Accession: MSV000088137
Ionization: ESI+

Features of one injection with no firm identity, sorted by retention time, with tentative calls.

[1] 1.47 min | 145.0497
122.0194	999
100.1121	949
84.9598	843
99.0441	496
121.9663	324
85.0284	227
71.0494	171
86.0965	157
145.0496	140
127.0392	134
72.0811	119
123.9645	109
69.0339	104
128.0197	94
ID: Mass differences fit H2O to 127.0392, CH2O2 to 99.0441, C2H4O2 to 85.0284, C2H2O3 to 71.0494. Small ions: 127.0392 C6H7O3+, 99.0441 C5H7O2+, 85.0284 C4H5O2+, 71.0494 C4H7O+, 69.0339 C4H5O+. No confident formula. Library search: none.

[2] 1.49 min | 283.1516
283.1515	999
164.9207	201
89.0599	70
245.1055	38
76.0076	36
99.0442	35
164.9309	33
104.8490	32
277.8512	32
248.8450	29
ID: Small ions: 99.0442 C5H7O2+, 89.0599 C4H9O2+. Commonly read as 89.0599 (polyethylene glycol unit), though other structures fit. No confident formula. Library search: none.

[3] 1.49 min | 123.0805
123.0806	999	precursor
96.0444	234
81.0700	230	C6H9+ loss of C2H2O
79.0181	220	C5H3O+ loss of C3H8
79.0544	208	C6H7+ loss of C2H4O
95.0491	206	C6H7O+ loss of C2H4
95.0856	205	C7H11+ loss of CO
100.0243	168
67.0546	129	C5H7+ loss of C3H4O
97.0077	70
88.0232	69
56.9653	67
105.0700	59	C8H9+ loss of H2O
95.0603	55
ID: Ion C8H11O+, likely [M+H]+ of C8H10O; structure open. Estimated probability 0.81.
Candidates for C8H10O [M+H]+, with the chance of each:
- 1-Phenylethanol, CC(O)c1ccccc1: 0.12
- 2-Phenylethanol, OCCc1ccccc1: 0.05
- 2-Methylbenzyl alcohol, Cc1ccccc1CO: 0.05
- none of these: 0.78

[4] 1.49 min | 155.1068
113.9638	999
97.0648	982	C6H9O+ loss of C3H6O
81.0700	658	C6H9+ loss of C3H6O2
111.0441	653	C6H7O2+ loss of C3H8
155.1068	647	precursor
72.9374	508
109.0649	495	C7H9O+ loss of C2H6O
99.0440	457	C5H7O2+ loss of C4H8
67.0546	418	C5H7+ loss of C4H8O2
95.0855	394	C7H11+ loss of C2H4O2
95.0491	374	C6H7O+ loss of C3H8O
131.9745	281
93.0699	215	C7H9+ loss of C2H6O2
137.0600	195
ID: Ion C9H15O2+, likely [M+H]+ of C9H14O2; structure open. Estimated probability 0.88.

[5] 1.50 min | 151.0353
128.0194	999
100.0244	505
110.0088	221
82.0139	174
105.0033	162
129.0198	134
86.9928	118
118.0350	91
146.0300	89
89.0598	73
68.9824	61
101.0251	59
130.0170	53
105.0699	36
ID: Probably not a sample metabolite as such: magnesium adduct ion, MgC5H7N2O2+. Estimated probability 0.79.

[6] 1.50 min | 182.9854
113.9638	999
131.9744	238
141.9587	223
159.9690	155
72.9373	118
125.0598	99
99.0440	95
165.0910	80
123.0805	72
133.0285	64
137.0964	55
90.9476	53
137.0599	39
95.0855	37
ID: Reads as inorganic or metal-containing ion. Estimated probability 0.80.

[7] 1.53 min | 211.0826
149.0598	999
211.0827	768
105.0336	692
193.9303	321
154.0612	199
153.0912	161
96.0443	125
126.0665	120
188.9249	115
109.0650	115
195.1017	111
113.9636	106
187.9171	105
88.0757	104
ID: Ion formula C8H11N4O3+; adduct and structure open. This scan alone may not settle the call.

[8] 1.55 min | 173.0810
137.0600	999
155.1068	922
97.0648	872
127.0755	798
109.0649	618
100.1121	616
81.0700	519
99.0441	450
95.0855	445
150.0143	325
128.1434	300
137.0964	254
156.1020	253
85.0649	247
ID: Mass differences fit 2 H2O to 137.0600, CH2O2 to 127.0755, CH2O2 + H2O to 109.0649. Small ions: 127.0755 C7H11O2+, 109.0649 C7H9O+, 99.0441 C5H7O2+, 97.0648 C6H9O+, 95.0855 C7H11+, 85.0649 C5H9O+, 81.0700 C6H9+. No confident formula. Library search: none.

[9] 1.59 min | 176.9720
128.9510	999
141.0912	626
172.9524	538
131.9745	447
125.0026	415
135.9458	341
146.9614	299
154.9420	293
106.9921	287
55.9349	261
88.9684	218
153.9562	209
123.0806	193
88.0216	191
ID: Reads as inorganic or metal-containing ion. Estimated probability 0.80.

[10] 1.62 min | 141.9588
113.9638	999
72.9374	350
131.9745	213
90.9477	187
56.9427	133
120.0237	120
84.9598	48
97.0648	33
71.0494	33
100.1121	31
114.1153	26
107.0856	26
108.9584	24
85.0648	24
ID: Reads as inorganic or metal-containing ion. Estimated probability 0.80.

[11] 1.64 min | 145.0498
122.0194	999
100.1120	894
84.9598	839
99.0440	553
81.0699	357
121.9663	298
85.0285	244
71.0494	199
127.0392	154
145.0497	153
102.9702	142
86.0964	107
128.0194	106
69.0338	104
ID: Mass differences fit H2O to 127.0392, CH2O2 to 99.0440, C2H4O2 to 85.0285, C2H2O3 to 71.0494. Small ions: 127.0392 C6H7O3+, 99.0440 C5H7O2+, 85.0285 C4H5O2+, 71.0494 C4H7O+, 69.0338 C4H5O+. No confident formula. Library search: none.

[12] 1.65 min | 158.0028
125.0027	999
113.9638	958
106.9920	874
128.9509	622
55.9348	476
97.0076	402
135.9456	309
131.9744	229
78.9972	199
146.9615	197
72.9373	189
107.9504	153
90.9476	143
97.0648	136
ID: Probably not a sample metabolite as such: iron adduct ion, FeC5H10O2+. Estimated probability 0.97.

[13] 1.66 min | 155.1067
113.9638	999
97.0648	476	C6H9O+ loss of C3H6O
99.0441	453	C5H7O2+ loss of C4H8
72.9373	449
155.1068	346	precursor
95.0855	281	C7H11+ loss of C2H4O2
131.9744	257
149.9616	175
95.0491	174	C6H7O+ loss of C3H8O
93.0699	166	C7H9+ loss of C2H6O2
71.0494	161	C4H7O+ loss of C5H8O
109.1013	156	C8H13+ loss of CH2O2
111.0805	144	C7H11O+ loss of C2H4O
140.0346	136
ID: Ion formula C9H15O2+; adduct and structure open. May be an in-source fragment. Estimated probability 1.00.

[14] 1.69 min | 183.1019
99.0441	999	C5H7O2+ loss of C5H8O
113.9638	952
125.0599	860	C7H9O2+ loss of C3H6O
165.0910	736	C10H13O2+ loss of H2O
183.1018	595	precursor
137.0964	551	C9H13O+ loss of CH2O2
123.0806	547	C8H11O+ loss of C2H4O2
97.0648	361	C6H9O+ loss of C4H6O2
93.0699	339	C7H9+ loss of C3H6O3
95.0855	314	C7H11+ loss of C3H4O3
155.1067	307	C9H15O2+ loss of CO
131.9745	224
147.0806	218	C10H11O+ loss of 2 H2O
141.9588	203
ID: Ion C10H15O3+, likely [M+H]+ of C10H14O3; structure open. Estimated probability 0.85.

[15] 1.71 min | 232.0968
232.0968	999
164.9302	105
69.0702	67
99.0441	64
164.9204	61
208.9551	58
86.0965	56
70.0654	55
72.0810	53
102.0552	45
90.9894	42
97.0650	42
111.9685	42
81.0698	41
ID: Tentative composition C13H14NO3+. This scan alone may not settle the call.
